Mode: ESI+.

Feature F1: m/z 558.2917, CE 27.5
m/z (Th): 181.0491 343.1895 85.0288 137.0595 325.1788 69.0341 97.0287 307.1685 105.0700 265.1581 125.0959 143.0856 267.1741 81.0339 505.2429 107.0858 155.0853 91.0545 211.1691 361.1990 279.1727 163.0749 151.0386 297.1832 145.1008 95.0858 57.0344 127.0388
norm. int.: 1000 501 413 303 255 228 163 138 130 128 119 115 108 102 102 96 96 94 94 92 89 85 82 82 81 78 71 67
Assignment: Small ions: 143.0856 C11H11+, 125.0959 C8H13O+, 105.0700 C8H9+, 97.0287 C5H5O2+, 85.0288 C4H5O2+. Formula: undetermined. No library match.

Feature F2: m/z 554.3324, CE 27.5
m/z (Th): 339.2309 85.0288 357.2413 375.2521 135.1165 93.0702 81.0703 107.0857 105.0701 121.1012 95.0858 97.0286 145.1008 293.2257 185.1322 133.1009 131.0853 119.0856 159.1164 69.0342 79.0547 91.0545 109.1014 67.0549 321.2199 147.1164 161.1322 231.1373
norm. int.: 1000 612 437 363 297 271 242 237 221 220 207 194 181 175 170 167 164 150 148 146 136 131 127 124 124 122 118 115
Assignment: Peaks explained: 375.2521 C23H35O4+, 85.0288 C4H5O2+. Ion C29H48NO9+, likely [M+NH4]+ of C29H44O9; structure open. Confidence 0.83.
Chance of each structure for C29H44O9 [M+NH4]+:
- 0.14 Desglucouzarin, CC12CCC(OC3OC(CO)C(O)C(O)C3O)CC1CCC1C2CCC2(C)C(C3=CC(=O)OC3)CCC12O
- 0.14 Actodigin, CC12CCC(OC3OC(CO)C(O)C(O)C3O)CC1CCC1C2CCC2(C)C(C3=CCOC3=O)CCC12O
- 0.72 none of these

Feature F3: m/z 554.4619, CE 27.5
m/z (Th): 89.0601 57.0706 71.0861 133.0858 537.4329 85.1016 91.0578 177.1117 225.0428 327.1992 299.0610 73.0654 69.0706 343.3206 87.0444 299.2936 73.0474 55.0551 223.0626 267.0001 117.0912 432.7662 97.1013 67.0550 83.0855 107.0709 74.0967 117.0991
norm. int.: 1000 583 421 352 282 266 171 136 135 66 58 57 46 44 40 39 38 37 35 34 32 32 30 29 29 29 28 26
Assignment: Assigned ions: 85.1016 C6H13+, 71.0861 C5H11+, 57.0706 C4H9+. Tentatively CCCCCCCCCCCCCCCOCCOCCOCCOCCOCCOCCOCCO or a related isomer (C29H60O8, [M+NH4]+). Confidence 0.63.
Chance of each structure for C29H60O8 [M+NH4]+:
- 0.63 CCCCCCCCCCCCCCCOCCOCCOCCOCCOCCOCCOCCO
- 0.37 none of these

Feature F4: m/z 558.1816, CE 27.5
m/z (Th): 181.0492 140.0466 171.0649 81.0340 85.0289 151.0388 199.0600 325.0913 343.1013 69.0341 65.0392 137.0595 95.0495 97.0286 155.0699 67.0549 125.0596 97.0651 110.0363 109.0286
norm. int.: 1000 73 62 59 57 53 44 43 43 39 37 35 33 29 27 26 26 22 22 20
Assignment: Fragment formulas: 199.0600 C9H11O5+, 181.0492 C9H9O4+, 171.0649 C8H11O4+, 151.0388 C8H7O3+, 85.0289 C4H5O2+, 81.0340 C5H5O+. Tentatively COc1cc(C(=O)OCC2OC(OC(=O)c3cc(OC)c(O)c(OC)c3)C(O)C(O)C2O)cc(OC)c1O or a related isomer (C24H28O14, [M+NH4]+). Confidence 0.51.
Chance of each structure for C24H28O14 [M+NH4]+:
- 0.30 COc1cc(C(=O)OCC2OC(Oc3c(OC)cc(C(=O)O)cc3OC)C(O)C(O)C2O)cc(OC)c1O
- 0.30 COc1cc(C(=O)OCC2OC(OC(=O)c3cc(OC)c(O)c(OC)c3)C(O)C(O)C2O)cc(OC)c1O
- 0.40 none of these

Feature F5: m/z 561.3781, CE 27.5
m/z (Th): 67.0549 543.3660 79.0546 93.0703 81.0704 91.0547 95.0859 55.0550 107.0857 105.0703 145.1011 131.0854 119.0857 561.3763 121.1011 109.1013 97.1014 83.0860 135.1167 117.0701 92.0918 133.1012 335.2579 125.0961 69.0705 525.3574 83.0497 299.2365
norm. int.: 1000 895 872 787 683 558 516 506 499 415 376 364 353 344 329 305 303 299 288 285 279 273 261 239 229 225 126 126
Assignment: Losses from the precursor: 2 H2O to 525.3574. Assigned ions: 95.0859 C7H11+, 93.0703 C7H9+, 91.0547 C7H7+, 81.0704 C6H9+, 79.0546 C6H7+, 67.0549 C5H7+. Ion C33H53O7+, likely [M+H]+ of C33H52O7; structure open. Confidence 0.74.

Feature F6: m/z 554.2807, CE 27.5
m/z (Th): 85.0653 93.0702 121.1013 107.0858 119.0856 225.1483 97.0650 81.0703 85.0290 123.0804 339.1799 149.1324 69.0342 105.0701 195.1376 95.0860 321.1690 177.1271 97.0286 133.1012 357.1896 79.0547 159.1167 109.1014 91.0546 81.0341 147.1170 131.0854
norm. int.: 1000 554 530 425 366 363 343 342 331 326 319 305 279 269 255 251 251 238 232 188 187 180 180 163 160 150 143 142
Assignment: Ion C24H44NO13+, likely [M+NH4]+ of C24H40O13; structure open. Confidence 0.86.

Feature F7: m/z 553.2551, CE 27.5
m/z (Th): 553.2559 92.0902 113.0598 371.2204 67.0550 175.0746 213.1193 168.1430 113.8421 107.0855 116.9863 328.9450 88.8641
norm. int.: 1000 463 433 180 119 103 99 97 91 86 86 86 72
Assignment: Small ions: 113.0598 C6H9O2+, 107.0855 C8H11+. Formula: undetermined. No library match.

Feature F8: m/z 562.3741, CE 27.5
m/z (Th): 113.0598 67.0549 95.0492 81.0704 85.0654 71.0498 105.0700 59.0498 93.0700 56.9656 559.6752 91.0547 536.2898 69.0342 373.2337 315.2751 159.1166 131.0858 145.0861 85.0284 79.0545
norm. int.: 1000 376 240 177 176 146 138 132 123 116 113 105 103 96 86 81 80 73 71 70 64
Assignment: Fragments: 113.0598 C6H9O2+, 95.0492 C6H7O+, 67.0549 C5H7+. Tentative composition C32H52NO7+. Confidence 0.61.

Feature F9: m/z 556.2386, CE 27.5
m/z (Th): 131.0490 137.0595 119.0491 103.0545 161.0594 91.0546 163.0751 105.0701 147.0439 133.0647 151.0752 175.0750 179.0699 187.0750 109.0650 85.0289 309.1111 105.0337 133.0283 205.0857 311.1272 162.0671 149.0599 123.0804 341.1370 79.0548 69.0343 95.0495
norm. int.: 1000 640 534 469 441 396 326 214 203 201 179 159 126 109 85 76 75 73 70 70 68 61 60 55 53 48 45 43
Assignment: Assigned ions: 137.0595 C8H9O2+, 131.0490 C9H7O+. Tentatively COc1cc(C(OC2OC(CO)C(O)C(O)C2O)C(CO)Oc2ccc(C=CCO)cc2OC)ccc1O or a related isomer (C26H34O12, [M+NH4]+). Confidence 0.52.
Chance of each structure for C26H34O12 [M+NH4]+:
- 0.30 Citrusin A, COc1cc(C=CCO)ccc1OC(CO)C(O)c1ccc(OC2OC(CO)C(O)C(O)C2O)c(OC)c1
- 0.13 COc1ccc(C(OC2OC(CO)C(O)C(O)C2O)C(CO)Oc2ccc(C=CCO)cc2OC)cc1O
- 0.11 COc1cc(C(OC2OC(CO)C(O)C(O)C2O)C(CO)Oc2ccc(C=CCO)cc2OC)ccc1O
- 0.07 COc1cc(C(O)C(CO)Oc2ccc(C=CCOC3OC(CO)C(O)C(O)C3O)cc2OC)ccc1O
- 0.07 COc1cc(C(O)C(COC2OC(CO)C(O)C(O)C2O)Oc2ccc(C=CCO)cc2OC)ccc1O
- 0.32 none of these

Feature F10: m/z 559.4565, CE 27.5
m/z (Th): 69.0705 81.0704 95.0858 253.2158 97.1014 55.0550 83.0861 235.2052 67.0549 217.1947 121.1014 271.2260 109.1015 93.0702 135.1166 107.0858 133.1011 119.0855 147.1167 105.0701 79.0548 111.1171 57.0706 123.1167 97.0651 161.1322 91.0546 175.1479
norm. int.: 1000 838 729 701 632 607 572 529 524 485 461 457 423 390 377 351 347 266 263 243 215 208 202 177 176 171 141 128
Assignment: Small ions: 121.1014 C9H13+, 97.1014 C7H13+, 95.0858 C7H11+, 83.0861 C6H11+, 81.0704 C6H9+. Formula: undetermined. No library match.

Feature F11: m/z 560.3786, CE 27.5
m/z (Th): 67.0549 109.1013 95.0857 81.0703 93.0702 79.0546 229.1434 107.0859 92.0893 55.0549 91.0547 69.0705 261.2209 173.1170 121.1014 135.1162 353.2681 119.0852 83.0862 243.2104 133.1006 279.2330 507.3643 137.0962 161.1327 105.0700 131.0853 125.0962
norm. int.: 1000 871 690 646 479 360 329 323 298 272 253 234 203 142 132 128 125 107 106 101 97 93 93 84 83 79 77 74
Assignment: Small ions: 109.1013 C8H13+, 95.0857 C7H11+, 93.0702 C7H9+, 81.0703 C6H9+, 79.0546 C6H7+. Formula: undetermined. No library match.

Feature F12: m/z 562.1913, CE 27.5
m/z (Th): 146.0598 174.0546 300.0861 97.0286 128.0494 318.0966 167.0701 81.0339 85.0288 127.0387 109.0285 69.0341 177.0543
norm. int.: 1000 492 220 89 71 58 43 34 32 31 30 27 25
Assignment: Fragment formulas: 174.0546 C10H8NO2+, 146.0598 C9H8NO+. Ion C27H32NO12+, likely [M+H]+ of C27H31NO12; structure open. Confidence 0.87.

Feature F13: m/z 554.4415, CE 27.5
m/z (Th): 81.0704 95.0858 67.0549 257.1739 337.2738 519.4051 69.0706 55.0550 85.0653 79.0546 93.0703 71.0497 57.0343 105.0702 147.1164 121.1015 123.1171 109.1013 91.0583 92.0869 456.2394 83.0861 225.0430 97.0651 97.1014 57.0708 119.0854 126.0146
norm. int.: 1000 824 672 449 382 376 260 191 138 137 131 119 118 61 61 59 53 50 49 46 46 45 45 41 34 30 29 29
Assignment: Losses from the precursor: H2O + NH3 to 519.4051. Fragment formulas: 95.0858 C7H11+, 81.0704 C6H9+. Tentative composition C32H60NO6+.

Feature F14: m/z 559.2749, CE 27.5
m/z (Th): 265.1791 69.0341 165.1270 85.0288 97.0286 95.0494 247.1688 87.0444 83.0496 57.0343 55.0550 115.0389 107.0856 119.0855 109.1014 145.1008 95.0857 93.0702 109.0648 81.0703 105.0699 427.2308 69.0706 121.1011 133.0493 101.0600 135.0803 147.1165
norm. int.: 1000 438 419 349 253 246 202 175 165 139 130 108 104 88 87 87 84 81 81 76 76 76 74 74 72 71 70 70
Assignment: Fragments: 265.1791 C16H25O3+, 165.1270 C11H17O+, 85.0288 C4H5O2+, 69.0341 C4H5O+. Ion C27H43O12+, likely [M+H]+ of C27H42O12; structure open. Confidence 0.85.

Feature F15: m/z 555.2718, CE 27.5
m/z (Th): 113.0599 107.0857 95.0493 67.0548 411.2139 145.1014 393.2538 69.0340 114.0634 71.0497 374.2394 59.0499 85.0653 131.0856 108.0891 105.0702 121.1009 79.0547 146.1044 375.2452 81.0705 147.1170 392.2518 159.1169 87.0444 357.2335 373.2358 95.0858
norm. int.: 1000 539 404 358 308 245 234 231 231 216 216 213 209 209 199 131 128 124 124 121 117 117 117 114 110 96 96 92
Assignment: Small ions: 145.1014 C11H13+, 113.0599 C6H9O2+, 107.0857 C8H11+, 95.0493 C6H7O+, 67.0548 C5H7+. Formula: undetermined. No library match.

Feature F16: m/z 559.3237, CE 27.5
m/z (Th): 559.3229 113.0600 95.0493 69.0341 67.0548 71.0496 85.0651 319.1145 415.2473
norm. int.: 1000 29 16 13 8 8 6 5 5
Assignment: Assigned ions: 113.0600 C6H9O2+, 95.0493 C6H7O+, 69.0341 C4H5O+. Tentative composition C30H48NaO8+. Confidence 0.81.

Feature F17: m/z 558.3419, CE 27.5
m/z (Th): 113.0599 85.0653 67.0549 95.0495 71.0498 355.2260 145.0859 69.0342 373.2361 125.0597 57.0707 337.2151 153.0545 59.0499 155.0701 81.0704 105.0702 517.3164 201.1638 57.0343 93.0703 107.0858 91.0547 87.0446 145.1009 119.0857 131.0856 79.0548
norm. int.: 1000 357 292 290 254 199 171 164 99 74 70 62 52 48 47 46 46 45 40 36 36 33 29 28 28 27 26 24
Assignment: Fragments: 113.0599 C6H9O2+, 85.0653 C5H9O+. Tentative composition C32H48NO7+. Confidence 0.76.

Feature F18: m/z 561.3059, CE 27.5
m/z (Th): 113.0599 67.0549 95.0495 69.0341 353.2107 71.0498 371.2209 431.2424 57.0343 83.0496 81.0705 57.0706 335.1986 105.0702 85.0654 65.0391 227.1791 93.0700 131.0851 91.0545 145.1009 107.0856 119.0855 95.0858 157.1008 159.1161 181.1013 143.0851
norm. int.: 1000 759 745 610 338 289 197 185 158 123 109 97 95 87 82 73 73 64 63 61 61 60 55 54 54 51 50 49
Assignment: Main product ions: 353.2107 C23H29O3+, 113.0599 C6H9O2+, 95.0495 C6H7O+, 71.0498 C4H7O+, 69.0341 C4H5O+, 67.0549 C5H7+. Ion C31H45O9+, likely [M+H]+ of C31H44O9; structure open. Confidence 0.84.

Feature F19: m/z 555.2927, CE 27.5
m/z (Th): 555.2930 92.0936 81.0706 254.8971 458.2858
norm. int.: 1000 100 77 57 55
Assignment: Tentative composition C30H44NaO8+.

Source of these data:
Organism listed for the study: Crataegus pinnatifida
MS platform: Q Exactive
Project: Reference metabolome of Crataegus pinnatifida, several tissues, redundant spectra removed
